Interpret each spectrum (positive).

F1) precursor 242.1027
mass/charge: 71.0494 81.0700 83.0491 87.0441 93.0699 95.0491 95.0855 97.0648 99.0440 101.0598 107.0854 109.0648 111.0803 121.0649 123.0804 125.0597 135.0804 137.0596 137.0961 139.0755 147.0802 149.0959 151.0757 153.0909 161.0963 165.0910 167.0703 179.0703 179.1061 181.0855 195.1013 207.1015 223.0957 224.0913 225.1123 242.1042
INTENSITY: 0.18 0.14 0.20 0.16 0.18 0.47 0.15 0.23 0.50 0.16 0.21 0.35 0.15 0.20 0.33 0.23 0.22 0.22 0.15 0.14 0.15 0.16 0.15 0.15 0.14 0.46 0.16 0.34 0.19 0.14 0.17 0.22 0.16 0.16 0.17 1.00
ion: [C4H7O+] [C6H9+] [C5H7O+] [C4H7O2+] [C7H9+] [C6H7O+] [C7H11+] [C6H9O+] [C5H7O2+] [C5H9O2+] [C8H11+] [C7H9O+] [C7H11O+] [C8H9O+] - [C7H9O2+] - [C8H9O2+] - [C8H11O2+] [C10H11O+ (CH5NO4 lost)] - [C9H11O2+ (C2H5NO3 lost)] - - [C10H13O2+ (CH3NO3 lost)] [C9H11O3+ (C2H5NO2 lost)] [C10H11O3+ (CH5NO2 lost)] - [C10H13O3+ (CH3NO2 lost)] - - - [C11H14NO4+ (H2O lost)] - [precursor]
-> C11H16NO5+; most likely C11H15NO5 as [M+H]+. No structure assigned. This scan alone may not settle the call. Observed at 45 s.

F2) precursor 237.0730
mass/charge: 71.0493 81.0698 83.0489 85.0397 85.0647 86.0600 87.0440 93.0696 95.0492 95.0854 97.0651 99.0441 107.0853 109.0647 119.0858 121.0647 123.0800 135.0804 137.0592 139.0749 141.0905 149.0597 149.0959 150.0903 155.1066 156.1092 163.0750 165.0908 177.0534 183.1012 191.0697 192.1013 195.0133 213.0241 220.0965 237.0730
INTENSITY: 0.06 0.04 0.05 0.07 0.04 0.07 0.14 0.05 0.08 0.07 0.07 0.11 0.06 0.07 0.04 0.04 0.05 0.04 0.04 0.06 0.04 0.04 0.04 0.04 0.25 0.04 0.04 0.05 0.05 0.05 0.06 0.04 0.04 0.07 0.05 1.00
ion: [C4H7O+] [C6H9+] [C5H7O+] - [C5H9O+] - [C4H7O2+] [C7H9+] [C6H7O+] [C7H11+] [C6H9O+] [C5H7O2+] [C8H11+] [C7H9O+] [C9H11+] [C8H9O+] - - [C8H9O2+] [C8H11O2+ (C2H3NaO3 lost)] [C8H13O2+ (C2HNaO3 lost)] [C9H9O2+ (CH5NaO3 lost)] - - - - [C10H11O2+ (H3NaO3 lost)] - [C8H10NaO3+ (C2H4O2 lost)] - - - - - - [precursor]
-> C10H14NaO5+; most likely C10H14O5 as [M+Na]+. No structure assigned. This scan alone may not settle the call. Observed at 46 s.

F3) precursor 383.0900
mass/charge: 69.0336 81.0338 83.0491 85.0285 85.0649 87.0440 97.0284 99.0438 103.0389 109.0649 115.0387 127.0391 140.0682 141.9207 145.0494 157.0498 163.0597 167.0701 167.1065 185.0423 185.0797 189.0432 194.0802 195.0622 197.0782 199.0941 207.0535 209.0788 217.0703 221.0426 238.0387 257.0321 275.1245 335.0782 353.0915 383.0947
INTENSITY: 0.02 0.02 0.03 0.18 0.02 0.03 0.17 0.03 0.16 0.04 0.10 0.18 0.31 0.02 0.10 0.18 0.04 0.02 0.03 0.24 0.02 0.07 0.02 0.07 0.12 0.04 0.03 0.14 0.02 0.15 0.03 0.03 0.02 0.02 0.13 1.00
ion: [C4H5O+] [C5H5O+] [C5H7O+] [C4H5O2+] [C5H9O+] [C4H7O2+] [C5H5O2+] [C5H7O2+] [C4H7O3+] [C7H9O+] [C5H7O3+] [C6H7O3+] - - [C6H9O4+] [C7H9O4+] [C6H11O5+] [C9H11O3+] [C10H15O2+] [C6H10NaO5+] - - - [C8H12NaO4+] [C8H14NaO4+] [C8H16NaO4+] - [C9H14NaO4+] [C9H13O6+] [C9H10NaO5+] - - - - - [precursor]
-> Best ion formula, uncertain: C15H20NaO10+. Observed at 46 s.

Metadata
Sample origin: Homo sapiens
Instrument: Q Exactive
Extract: ethanol-water (9:1)
Material: oral cavity swab
Time: day 3
Method: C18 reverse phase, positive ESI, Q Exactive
Keywords: SEED, untargeted metabolomics, fecal
Repository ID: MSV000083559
